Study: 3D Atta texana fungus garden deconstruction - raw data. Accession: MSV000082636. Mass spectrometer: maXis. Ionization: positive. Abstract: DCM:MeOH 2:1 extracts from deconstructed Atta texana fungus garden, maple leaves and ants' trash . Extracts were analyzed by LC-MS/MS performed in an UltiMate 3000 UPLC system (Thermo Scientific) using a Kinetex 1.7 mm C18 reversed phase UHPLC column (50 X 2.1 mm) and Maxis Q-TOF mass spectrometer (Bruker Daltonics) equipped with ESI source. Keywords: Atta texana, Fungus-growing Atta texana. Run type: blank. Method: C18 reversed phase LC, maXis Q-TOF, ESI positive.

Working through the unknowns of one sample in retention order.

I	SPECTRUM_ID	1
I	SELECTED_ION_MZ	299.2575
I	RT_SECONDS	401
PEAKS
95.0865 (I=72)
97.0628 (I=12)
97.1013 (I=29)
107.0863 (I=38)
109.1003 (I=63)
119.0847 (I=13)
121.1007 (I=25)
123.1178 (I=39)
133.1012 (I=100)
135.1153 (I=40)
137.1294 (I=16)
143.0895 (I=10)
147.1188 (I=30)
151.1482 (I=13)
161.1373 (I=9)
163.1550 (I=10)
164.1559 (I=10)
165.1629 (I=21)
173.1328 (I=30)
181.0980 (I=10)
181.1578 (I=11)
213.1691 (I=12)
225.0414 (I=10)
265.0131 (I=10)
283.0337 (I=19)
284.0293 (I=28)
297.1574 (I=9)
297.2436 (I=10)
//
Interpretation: The ion is C18H35O3+.

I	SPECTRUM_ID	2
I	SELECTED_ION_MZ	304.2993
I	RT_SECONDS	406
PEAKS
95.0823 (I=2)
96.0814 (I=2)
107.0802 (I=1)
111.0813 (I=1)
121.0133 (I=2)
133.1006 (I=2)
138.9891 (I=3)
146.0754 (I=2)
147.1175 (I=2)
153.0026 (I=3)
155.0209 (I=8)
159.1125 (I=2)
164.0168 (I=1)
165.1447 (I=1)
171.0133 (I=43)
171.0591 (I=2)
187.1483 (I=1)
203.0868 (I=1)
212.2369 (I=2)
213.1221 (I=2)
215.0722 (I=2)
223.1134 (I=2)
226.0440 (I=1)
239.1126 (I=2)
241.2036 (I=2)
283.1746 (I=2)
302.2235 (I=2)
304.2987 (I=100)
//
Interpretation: Ion formula probably C21H38N+.

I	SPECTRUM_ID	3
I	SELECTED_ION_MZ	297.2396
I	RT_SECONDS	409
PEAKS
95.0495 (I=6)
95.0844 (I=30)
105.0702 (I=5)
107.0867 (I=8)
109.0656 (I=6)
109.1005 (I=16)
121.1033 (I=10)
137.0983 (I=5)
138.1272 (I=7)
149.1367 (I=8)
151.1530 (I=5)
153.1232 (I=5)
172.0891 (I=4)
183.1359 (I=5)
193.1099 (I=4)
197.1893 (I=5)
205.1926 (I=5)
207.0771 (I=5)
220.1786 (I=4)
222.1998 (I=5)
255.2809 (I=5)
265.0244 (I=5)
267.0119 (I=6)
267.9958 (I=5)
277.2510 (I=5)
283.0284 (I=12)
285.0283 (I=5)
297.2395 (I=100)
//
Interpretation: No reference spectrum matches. Formula: undetermined. By mass alone: 95.0495 C6H7O+.

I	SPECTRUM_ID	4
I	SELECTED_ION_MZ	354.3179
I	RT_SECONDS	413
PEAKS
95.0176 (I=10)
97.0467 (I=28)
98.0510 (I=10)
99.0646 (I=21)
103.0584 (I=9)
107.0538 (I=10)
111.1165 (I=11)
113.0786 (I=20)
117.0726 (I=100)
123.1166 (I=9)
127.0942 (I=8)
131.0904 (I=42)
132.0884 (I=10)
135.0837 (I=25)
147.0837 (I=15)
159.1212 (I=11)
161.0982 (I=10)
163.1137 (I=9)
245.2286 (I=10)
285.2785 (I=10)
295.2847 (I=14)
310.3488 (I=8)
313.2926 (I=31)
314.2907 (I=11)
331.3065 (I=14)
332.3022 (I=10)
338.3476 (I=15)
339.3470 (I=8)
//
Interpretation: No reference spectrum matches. Formula: undetermined. By mass alone: 123.1166 C9H15+, 111.1165 C8H15+.

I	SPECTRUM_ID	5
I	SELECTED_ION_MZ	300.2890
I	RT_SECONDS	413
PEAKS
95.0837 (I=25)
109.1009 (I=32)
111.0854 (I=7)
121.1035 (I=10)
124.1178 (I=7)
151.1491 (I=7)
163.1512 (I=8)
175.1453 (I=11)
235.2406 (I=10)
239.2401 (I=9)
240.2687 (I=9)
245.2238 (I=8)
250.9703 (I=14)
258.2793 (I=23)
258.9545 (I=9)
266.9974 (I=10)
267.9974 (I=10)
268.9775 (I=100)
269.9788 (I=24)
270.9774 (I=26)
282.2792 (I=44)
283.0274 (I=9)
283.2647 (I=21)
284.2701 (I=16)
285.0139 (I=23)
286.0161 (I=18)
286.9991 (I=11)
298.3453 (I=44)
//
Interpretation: The ion is C18H38NO2+. Much of the strong signal is not assigned to this ion.

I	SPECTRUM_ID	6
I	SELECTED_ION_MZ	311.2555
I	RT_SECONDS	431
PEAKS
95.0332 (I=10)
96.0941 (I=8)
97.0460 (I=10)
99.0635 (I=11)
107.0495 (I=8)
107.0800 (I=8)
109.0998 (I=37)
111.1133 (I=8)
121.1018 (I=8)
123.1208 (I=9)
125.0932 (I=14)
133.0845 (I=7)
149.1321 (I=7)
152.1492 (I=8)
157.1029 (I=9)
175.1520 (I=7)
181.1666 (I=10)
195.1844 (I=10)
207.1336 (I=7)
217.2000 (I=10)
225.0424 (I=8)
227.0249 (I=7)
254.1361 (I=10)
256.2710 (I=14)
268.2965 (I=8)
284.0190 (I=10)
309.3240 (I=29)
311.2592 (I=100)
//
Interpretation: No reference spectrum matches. Formula: undetermined. By mass alone: 107.0495 C7H7O+.

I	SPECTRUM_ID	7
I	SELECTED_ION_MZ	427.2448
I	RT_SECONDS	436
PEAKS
97.1050 (I=5)
109.1014 (I=7) [C8H13+]
123.1154 (I=5)
137.1312 (I=3)
139.0729 (I=4) [C6H12NaO2+]
147.1145 (I=4)
153.0011 (I=5)
155.0204 (I=4)
159.1214 (I=3)
167.1037 (I=36) [C8H16NaO2+]
168.1052 (I=6)
171.0126 (I=15)
173.0185 (I=3)
189.0175 (I=30)
190.0151 (I=4)
194.9908 (I=3)
203.1711 (I=4)
214.1499 (I=3)
287.0938 (I=4)
301.1377 (I=20)
311.2967 (I=11)
315.1200 (I=56) [C16H20NaO5+]
316.1253 (I=6)
409.3081 (I=3)
411.3134 (I=4)
425.3193 (I=5)
425.4035 (I=3)
427.2432 (I=100) [precursor]
//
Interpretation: Ion formula probably C24H36NaO5+.

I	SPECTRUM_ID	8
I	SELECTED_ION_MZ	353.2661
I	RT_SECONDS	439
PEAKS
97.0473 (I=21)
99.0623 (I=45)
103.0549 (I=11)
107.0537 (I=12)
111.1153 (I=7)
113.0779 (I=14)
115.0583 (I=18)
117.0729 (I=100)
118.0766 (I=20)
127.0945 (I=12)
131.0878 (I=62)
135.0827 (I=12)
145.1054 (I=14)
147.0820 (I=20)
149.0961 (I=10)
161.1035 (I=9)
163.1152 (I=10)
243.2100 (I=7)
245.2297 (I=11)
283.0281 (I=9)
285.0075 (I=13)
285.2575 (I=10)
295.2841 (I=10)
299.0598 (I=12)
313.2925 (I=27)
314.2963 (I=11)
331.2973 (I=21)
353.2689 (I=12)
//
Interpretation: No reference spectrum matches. Formula: undetermined. By mass alone: 149.0961 C10H13O+, 103.0549 C8H7+.

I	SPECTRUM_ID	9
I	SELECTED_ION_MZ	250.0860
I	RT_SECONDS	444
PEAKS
95.0517 (I=2)
97.0690 (I=2)
104.0503 (I=2)
105.0337 (I=25) [C7H5O+]
106.0392 (I=2)
123.1179 (I=2)
128.0469 (I=3)
137.0598 (I=2)
138.0617 (I=3)
158.0953 (I=2)
169.0655 (I=4) [C12H9O+ (C4H3NO lost)]
172.1164 (I=3)
174.1238 (I=2)
176.0599 (I=11)
177.0685 (I=35)
178.0760 (I=18)
179.0819 (I=3)
193.0589 (I=2)
195.0812 (I=4) [C14H11O+ (C2HNO lost)]
203.0723 (I=42) [C15H9N+•]
203.1089 (I=2)
204.0802 (I=100) [C15H10N+ (CH2O2 lost)]
205.0822 (I=18)
206.0939 (I=2)
220.0746 (I=2)
232.0758 (I=43) [C16H10NO+ (H2O lost)]
233.0770 (I=11)
250.0845 (I=3) [precursor]
//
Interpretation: [M+H]+ of C16H11NO2, probably 2-Cyano-3,3-diphenylacrylic acid, N#CC(C(=O)O)=C(c1ccccc1)c1ccccc1. Likely class: Benzene and substituted derivatives.
Possible structures for C16H11NO2 [M+H]+ (probability): 2-Cyano-3,3-diphenylacrylic acid, N#CC(C(=O)O)=C(c1ccccc1)c1ccccc1 (0.89) | other (0.11)

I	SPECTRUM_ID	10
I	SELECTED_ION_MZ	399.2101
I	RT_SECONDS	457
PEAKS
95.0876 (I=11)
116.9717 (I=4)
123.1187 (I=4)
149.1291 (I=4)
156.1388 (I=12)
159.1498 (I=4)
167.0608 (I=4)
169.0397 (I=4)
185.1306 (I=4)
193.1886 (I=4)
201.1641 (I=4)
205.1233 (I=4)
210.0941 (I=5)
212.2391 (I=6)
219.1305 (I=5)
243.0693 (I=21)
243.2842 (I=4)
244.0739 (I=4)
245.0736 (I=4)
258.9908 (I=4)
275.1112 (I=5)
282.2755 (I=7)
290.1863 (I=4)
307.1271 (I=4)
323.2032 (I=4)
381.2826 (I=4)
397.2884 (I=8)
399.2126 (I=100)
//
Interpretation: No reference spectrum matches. Formula: undetermined. By mass alone: 159.1498 C8H19N2O+, 156.1388 C9H18NO+.

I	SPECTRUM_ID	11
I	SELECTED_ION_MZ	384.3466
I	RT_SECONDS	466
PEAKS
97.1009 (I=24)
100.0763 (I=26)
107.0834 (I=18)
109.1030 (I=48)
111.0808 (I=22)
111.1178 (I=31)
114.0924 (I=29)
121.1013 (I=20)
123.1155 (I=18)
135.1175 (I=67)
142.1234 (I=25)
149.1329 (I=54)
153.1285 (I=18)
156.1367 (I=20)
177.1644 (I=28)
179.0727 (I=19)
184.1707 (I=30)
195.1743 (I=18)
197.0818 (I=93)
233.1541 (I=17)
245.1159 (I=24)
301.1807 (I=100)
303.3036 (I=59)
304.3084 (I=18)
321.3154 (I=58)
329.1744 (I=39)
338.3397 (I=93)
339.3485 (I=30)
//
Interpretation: Ion formula probably C23H46NO3+.

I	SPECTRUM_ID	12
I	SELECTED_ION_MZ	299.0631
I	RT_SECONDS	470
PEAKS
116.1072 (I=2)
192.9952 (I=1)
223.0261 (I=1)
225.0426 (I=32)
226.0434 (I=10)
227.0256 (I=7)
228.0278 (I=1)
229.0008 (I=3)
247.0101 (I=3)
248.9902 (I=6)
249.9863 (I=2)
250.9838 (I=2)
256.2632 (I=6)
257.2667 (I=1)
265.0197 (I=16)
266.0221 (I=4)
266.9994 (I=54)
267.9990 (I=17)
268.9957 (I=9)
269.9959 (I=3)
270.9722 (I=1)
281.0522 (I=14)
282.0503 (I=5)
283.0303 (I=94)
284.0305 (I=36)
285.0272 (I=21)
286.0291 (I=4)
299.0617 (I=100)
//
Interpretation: The ion is C20H12OP+. May be an in-source fragment.

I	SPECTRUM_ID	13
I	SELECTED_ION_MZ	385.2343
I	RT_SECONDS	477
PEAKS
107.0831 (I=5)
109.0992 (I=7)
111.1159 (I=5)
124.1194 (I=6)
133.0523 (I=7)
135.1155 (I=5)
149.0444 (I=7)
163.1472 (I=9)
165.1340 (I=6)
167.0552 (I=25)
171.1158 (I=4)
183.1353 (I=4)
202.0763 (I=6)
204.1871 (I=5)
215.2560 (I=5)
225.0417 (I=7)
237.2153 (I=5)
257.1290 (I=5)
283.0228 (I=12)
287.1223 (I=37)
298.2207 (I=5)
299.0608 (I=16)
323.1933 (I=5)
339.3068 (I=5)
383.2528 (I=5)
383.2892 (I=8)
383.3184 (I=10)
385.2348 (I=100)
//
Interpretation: Ion formula probably C22H34NaO4+.

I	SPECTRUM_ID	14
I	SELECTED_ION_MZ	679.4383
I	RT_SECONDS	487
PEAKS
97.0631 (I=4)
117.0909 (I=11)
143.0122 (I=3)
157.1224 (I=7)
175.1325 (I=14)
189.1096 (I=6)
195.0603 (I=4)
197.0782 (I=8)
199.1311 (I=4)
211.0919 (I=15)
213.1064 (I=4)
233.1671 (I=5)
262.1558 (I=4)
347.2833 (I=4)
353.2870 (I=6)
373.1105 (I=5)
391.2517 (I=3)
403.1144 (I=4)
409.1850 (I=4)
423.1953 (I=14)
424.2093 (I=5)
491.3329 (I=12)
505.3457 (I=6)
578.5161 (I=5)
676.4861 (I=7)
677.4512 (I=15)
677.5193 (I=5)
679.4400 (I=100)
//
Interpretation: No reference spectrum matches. Formula: undetermined. By mass alone: 157.1224 C9H17O2+, 117.0909 C6H13O2+.

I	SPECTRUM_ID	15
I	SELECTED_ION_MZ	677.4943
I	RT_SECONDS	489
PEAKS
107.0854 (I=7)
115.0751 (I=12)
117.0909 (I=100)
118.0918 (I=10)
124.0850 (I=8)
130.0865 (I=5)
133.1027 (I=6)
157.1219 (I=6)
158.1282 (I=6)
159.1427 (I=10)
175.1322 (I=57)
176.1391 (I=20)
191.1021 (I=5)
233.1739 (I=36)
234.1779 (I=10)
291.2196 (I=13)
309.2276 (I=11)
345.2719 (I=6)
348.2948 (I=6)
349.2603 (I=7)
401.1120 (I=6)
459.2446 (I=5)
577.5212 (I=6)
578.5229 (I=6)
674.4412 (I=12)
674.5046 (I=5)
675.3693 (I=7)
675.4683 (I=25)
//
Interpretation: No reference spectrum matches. Formula: undetermined. By mass alone: 158.1282 C7H16N3O+, 130.0865 C6H12NO2+, 117.0909 C6H13O2+, 107.0854 C8H11+.

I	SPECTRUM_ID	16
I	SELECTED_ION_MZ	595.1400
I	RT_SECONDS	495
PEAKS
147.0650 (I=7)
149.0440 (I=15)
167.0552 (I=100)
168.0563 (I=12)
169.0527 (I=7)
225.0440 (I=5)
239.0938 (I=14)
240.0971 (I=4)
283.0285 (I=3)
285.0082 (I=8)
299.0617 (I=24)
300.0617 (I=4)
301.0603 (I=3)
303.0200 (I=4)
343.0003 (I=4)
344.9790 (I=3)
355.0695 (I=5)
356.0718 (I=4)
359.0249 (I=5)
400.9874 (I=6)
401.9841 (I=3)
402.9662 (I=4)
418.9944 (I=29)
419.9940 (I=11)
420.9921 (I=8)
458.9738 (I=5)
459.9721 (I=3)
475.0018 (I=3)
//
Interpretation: Reads as siloxane background ion.

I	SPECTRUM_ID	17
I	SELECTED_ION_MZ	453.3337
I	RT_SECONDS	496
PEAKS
109.1019 (I=3)
124.1225 (I=1)
126.0511 (I=1)
135.1166 (I=1)
137.1310 (I=1)
147.1125 (I=1)
154.0762 (I=1)
163.0344 (I=1)
167.0348 (I=1)
171.0115 (I=3)
173.0194 (I=1)
179.0705 (I=1)
187.0362 (I=100) [C9H8NaO3+]
187.0743 (I=2)
188.0390 (I=13)
189.0408 (I=1)
191.0778 (I=1)
193.1193 (I=1)
205.0507 (I=2)
225.0456 (I=1)
251.0474 (I=1)
254.2473 (I=1)
263.0819 (I=1)
279.1713 (I=1)
310.3170 (I=1)
389.2526 (I=1)
438.3866 (I=1)
453.3348 (I=4) [precursor]
//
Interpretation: Ion formula probably C28H46NaO3+.
Possible structures for C28H46O3 [M+Na]+ (probability): Cc1c(O)cc2c(c1C=O)OC(C)(CCCC(C)CCCC(C)CCCC(C)C)CC2 (0.11) | Cc1cc(O)c(C=O)c2c1OC(C)(CCCC(C)CCCC(C)CCCC(C)C)CC2 (0.10) | CC(=O)c1c(O)ccc2c1OC(C)(CCCC(C)CCCC(C)CCCC(C)C)CC2 (0.06) | CC(=O)c1cc2c(cc1O)OC(C)(CCCC(C)CCCC(C)CCCC(C)C)CC2 (0.04) | other (0.69)

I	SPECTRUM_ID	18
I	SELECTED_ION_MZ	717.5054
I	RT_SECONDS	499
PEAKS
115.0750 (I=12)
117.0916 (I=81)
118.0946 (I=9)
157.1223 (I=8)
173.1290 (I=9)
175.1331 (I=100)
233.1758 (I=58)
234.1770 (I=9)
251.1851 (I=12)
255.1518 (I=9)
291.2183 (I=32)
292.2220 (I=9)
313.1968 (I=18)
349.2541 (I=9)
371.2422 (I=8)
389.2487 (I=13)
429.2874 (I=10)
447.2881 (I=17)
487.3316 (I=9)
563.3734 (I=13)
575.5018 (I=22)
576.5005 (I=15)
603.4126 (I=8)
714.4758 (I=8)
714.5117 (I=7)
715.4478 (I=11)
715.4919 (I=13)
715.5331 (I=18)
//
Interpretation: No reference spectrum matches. Formula: undetermined. By mass alone: 157.1223 C9H17O2+, 117.0916 C6H13O2+.

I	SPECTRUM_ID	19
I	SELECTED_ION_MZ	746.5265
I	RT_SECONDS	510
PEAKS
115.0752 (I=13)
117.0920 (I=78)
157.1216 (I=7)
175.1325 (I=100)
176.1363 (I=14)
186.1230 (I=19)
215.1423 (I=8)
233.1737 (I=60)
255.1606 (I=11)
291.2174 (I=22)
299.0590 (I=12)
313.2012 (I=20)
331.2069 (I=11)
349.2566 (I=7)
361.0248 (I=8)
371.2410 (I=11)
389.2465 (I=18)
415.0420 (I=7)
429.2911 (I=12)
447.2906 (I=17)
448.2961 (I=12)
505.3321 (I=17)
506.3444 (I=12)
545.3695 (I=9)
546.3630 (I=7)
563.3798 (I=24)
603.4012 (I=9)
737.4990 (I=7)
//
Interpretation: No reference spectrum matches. Formula: undetermined. By mass alone: 115.0752 C6H11O2+.
